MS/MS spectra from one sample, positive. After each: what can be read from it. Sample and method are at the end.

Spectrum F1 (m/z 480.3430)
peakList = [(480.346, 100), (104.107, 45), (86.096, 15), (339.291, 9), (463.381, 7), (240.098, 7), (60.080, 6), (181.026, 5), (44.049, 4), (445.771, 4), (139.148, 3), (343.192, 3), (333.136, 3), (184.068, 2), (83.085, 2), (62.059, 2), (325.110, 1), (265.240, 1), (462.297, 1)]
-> Likely the lipid LPC O-16:1 (C24H50NO6P, [M+H]+). Observed at 7.9 min.
Peak formulas, by exact mass: 44.049 = C2H6N+; 60.080 = C3H10N+; 83.085 = C6H11+; 86.096 = C5H12N+; 104.107 = C5H14NO+; 139.148 = C10H19+; 181.026 = C5H10O5P+; 240.098 = C8H19NO5P+; 480.346 = precursor

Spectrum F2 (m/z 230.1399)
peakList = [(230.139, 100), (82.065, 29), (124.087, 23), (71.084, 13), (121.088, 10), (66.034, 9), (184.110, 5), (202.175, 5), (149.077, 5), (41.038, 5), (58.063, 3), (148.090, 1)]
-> Tentative composition C12H16N5+. Likely class: Diazines. A better scan would help confirm this. Observed at 6.9 min.
Peak formulas, by exact mass: 41.038 = C3H5+; 66.034 = C4H4N+; 82.065 = C5H8N+; 121.088 = C8H11N+•; 124.087 = C6H10N3+; 230.139 = precursor

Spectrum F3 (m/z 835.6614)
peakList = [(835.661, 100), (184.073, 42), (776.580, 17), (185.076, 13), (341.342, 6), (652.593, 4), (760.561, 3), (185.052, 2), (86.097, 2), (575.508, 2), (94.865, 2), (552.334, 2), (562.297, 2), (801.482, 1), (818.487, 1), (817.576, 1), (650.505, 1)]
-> Tentative composition C47H93N2NaO6P+. This ion alone may not settle the call. Observed at 7.1 min.
Peak formulas, by exact mass: 86.097 = C5H12N+; 341.342 = C22H45O2+; 835.661 = precursor

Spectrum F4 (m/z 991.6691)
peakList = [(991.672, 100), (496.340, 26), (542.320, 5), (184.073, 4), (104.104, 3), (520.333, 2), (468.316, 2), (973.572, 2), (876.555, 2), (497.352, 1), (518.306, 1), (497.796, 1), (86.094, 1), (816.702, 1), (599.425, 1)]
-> Tentative composition C48H101N2O14P2+. Observed at 7.8 min.
Peak formulas, by exact mass: 184.073 = C5H15NO4P+; 991.672 = precursor

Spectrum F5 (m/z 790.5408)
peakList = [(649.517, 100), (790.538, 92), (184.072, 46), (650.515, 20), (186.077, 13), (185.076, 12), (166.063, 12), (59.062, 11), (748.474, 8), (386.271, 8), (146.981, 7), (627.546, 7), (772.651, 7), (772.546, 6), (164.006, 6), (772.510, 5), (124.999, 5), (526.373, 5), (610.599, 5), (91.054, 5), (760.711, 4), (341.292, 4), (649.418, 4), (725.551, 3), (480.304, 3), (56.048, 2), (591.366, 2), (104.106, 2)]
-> Tentative composition C45H77NO8P+. Likely class: Glycerophospholipids. A better scan would help confirm this. Observed at 6.8 min.
Peak formulas, by exact mass: 91.054 = C7H7+; 166.063 = C5H13NO3P+; 184.072 = C5H15NO4P+; 649.517 = C43H69O4+; 650.515 = C42H68NO4+; 790.538 = precursor

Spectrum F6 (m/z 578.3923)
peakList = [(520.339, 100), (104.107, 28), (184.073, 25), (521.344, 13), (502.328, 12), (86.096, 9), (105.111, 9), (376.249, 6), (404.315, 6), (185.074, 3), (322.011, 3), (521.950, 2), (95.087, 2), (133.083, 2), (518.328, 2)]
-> Low-mass fragments fit 104.107 C5H14NO+, 86.096 C5H12N+. Observed at 7.7 min.

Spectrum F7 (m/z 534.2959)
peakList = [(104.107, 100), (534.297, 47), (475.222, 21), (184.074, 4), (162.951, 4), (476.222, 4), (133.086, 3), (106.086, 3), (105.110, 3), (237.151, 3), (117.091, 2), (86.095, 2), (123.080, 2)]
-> Likely the lipid LPC 16:0 (C24H50NO7P, [M+K]+). Observed at 7.9 min.
Peak formulas, by exact mass: 104.107 = C5H14NO+; 184.074 = C7H15KNO2+; 475.222 = C21H41KO7P+ loss of C3H9N; 534.297 = precursor

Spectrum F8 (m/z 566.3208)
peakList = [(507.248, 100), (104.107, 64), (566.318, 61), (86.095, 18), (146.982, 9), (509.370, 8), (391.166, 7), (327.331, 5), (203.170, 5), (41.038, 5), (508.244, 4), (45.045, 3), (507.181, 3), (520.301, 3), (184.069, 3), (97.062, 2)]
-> Likely the lipid LPC 20:4 (C28H50NO7P, [M+Na]+). Observed at 7.5 min.
Peak formulas, by exact mass: 41.038 = C3H5+; 104.107 = C5H14NO+; 146.982 = C2H5NaO4P+; 391.166 = C19H29NaO5P+; 507.248 = C25H41NaO7P+ loss of C3H9N; 566.318 = precursor

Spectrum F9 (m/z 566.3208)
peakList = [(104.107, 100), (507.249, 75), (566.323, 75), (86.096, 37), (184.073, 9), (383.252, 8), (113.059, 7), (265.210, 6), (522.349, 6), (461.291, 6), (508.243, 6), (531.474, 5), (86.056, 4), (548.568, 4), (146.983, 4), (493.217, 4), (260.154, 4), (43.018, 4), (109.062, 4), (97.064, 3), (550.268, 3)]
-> Likely the lipid LPC 20:4 (C28H50NO7P, [M+Na]+). Observed at 6.9 min.
Peak formulas, by exact mass: 86.096 = C5H12N+; 104.107 = C5H14NO+; 113.059 = C6H9O2+; 146.983 = C4H4O4P+; 507.249 = C25H41NaO7P+ loss of C3H9N; 508.243 = C24H40NNaO7P+ loss of C4H10; 566.323 = precursor

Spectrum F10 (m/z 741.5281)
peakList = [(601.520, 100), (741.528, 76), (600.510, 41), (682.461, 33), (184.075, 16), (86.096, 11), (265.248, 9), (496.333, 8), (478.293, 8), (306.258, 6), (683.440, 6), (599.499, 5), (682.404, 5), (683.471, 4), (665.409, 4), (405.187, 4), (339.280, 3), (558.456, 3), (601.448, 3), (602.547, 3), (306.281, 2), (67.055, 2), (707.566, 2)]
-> Tentative composition C41H75NO8P+. The selected precursor is its M+1 isotope peak. Observed at 7.6 min.

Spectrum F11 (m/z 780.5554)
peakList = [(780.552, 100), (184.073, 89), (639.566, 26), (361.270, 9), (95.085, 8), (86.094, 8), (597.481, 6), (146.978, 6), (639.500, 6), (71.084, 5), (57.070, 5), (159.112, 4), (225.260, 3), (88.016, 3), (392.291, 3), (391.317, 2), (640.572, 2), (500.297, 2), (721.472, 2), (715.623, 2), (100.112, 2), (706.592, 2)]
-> Ion C44H79NO8P+, likely [M+H]+ of C44H78NO8P; structure open. Likely class: Glycerophospholipids. Observed at 6.7 min.
Peak formulas, by exact mass: 57.070 = C4H9+; 95.085 = C7H11+; 184.073 = C5H15NO4P+; 639.500 = C41H67O5+; 780.552 = precursor

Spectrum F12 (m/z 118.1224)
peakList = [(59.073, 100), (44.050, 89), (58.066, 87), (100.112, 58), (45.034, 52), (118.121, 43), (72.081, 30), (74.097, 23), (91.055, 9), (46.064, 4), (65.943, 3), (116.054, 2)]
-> Likely N,N-Diethylethanolamine, CCN(CC)CCO (C6H15NO, [M+H]+). Likely class: Organonitrogen compounds. Observed at 6.8 min.
Possible structures for C6H15NO [M+H]+ (probability): N,N-Diethylethanolamine, CCN(CC)CCO (0.80); something else (0.20)
Peak formulas, by exact mass: 44.050 = C2H6N+ loss of C4H10O; 45.034 = C2H5O+ loss of C4H11N; 58.066 = C3H8N+ loss of C3H8O; 72.081 = C4H10N+ loss of C2H6O; 74.097 = C4H12N+ loss of C2H4O; 100.112 = C6H14N+ loss of H2O; 118.121 = precursor

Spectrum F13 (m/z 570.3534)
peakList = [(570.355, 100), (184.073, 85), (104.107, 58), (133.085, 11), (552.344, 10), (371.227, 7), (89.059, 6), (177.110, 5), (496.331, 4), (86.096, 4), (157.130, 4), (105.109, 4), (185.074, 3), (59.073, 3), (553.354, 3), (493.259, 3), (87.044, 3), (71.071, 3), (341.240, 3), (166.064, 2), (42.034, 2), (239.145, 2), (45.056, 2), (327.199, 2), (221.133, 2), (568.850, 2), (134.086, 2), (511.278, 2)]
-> Likely the lipid LPC 22:5 (C30H52NO7P, [M+H]+). Observed at 7.8 min.
Peak formulas, by exact mass: 86.096 = C5H12N+; 104.107 = C5H14NO+; 184.073 = C5H15NO4P+; 552.344 = C30H51NO6P+ loss of H2O; 570.355 = precursor

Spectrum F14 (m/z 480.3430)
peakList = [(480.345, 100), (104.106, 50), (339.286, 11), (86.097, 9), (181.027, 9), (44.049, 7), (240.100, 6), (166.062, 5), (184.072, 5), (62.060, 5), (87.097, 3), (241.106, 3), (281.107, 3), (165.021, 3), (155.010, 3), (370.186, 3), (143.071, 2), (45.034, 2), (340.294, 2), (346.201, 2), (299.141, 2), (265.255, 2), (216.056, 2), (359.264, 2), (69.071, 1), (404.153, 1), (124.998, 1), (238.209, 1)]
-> Likely the lipid LPC O-16:1 (C24H50NO6P, [M+H]+). Observed at 7.4 min.
Peak formulas, by exact mass: 44.049 = C2H6N+; 45.034 = C2H5O+; 62.060 = C2H8NO+; 86.097 = C5H12N+; 104.106 = C5H14NO+; 143.071 = C7H11O3+; 155.010 = C3H8O5P+; 166.062 = C5H13NO3P+; 181.027 = C5H10O5P+; 240.100 = C8H19NO5P+; 480.345 = precursor

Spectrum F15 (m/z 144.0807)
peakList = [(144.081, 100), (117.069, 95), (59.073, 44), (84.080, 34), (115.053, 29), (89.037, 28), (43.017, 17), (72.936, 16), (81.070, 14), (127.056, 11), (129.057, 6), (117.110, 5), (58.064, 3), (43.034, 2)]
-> Ion formula C10H10N+; adduct and structure open. Observed at 7.6 min.

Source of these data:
Species: Homo sapiens
Acquired on: 6545 Q-TOF LC/MS
Sample: dose: 10 uL injection
Dataset: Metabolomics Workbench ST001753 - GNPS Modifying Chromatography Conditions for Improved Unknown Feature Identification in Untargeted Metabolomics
